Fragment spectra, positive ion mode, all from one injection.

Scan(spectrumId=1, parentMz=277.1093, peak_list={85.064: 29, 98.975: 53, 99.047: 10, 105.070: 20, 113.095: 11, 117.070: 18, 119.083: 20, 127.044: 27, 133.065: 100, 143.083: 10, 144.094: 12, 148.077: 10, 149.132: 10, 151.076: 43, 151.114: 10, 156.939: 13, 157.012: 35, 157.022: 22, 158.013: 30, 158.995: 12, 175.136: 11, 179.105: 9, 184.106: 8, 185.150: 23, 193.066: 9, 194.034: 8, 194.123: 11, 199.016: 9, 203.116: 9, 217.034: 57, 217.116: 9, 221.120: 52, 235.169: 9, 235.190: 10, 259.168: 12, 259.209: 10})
Fragments with one fitting formula: 149.132 C11H17+, 117.070 C9H9+, 105.070 C8H9+. No formula scored well. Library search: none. RT 48 s.

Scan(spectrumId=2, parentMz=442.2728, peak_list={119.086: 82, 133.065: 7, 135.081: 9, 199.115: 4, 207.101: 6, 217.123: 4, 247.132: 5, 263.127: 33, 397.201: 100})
Fragments with one fitting formula: 135.081 C9H11O+, 119.086 C9H11+. Tentative formulas, best first: C22H40N3O4S+, score 0.14. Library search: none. RT 57 s.

Scan(spectrumId=3, parentMz=304.1884, peak_list={58.067: 7, 77.042: 8, 79.053: (4, "C6H7+"), 91.054: (51, "C7H7+"), 104.995: 4, 107.049: (28, "C7H7O+"), 111.116: (13, "C8H15+"), 113.059: (31, "C6H9O2+"), 121.102: (6, "C9H13+"), 135.079: (100, "C9H11O+"), 161.098: 4, 175.011: 6, 193.118: (26, "C7H17N2O4+"), 199.165: 7, 212.237: 91, 219.081: 4, 223.163: 9, 237.182: 4, 251.179: 8, 262.984: 10, 265.108: 4, 269.214: 6, 286.173: 4, 287.155: 13, 287.169: 11, 287.219: 5, 304.190: 52})
Ion formula probably C13H26N3O5+. The call may need more than this one scan. RT 73 s.
Ranked candidates for C13H25N3O5 [M+H]+: Ile-Ala-Thr, CCC(C)C(N)C(=O)NC(C)C(=O)NC(C(=O)O)C(C)O, p=0.20; something else, p=0.80

Scan(spectrumId=4, parentMz=352.3058, peak_list={74.097: 34, 89.061: 11, 133.085: 13, 195.124: 27, 229.220: 3, 279.086: 7, 292.168: 4, 335.279: (100, "C18H39O5+ (loss of NH3)"), 352.303: (31, "precursor")})
Ion formula probably C18H42NO5+. The call may need more than this one scan. RT 73 s.

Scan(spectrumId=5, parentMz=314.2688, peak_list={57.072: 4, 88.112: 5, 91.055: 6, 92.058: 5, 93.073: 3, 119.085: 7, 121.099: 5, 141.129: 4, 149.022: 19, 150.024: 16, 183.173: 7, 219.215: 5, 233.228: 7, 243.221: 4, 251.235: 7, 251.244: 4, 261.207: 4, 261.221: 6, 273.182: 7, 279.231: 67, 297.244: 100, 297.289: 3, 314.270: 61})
Composition C18H36NO3+; not identified further. This scan alone may not settle the call. RT 96 s.

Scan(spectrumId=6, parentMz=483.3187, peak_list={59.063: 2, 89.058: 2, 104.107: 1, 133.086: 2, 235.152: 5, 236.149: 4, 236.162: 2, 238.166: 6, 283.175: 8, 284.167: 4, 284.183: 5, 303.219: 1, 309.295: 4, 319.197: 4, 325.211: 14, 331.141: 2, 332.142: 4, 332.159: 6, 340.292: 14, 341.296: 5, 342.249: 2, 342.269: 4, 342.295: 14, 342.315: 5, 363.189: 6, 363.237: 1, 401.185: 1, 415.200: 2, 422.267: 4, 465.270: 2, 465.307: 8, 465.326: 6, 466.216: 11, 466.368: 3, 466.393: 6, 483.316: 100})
Mass differences fit H2O to 465.307. Fragments with one fitting formula: 133.086 C6H13O3+, 104.107 C5H14NO+. Commonly read as 133.086 (polyethylene glycol unit), though other structures fit. No formula scored well. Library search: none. RT 114 s.

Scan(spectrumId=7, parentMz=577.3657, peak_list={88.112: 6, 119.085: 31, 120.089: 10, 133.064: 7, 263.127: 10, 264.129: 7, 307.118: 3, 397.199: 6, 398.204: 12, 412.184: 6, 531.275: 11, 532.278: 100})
Fragments with one fitting formula: 119.085 C9H11+, 88.112 C5H14N+. No formula scored well. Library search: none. RT 127 s.

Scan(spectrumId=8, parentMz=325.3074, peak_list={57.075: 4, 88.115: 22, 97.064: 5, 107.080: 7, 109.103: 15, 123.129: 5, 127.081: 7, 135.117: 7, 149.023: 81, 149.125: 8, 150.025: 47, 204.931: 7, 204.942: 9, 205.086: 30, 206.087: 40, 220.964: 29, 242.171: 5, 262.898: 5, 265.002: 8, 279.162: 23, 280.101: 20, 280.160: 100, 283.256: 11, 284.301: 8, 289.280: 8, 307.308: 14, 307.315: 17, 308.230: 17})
Fragments with one fitting formula: 107.080 C3H11N2O2+. No formula scored well. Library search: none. RT 185 s.

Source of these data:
Organism: Mus musculus
Run details: time: 24 weeks of age; material: sciatic nerve; strain: C57BL/6; treatment: high-fat diet
Data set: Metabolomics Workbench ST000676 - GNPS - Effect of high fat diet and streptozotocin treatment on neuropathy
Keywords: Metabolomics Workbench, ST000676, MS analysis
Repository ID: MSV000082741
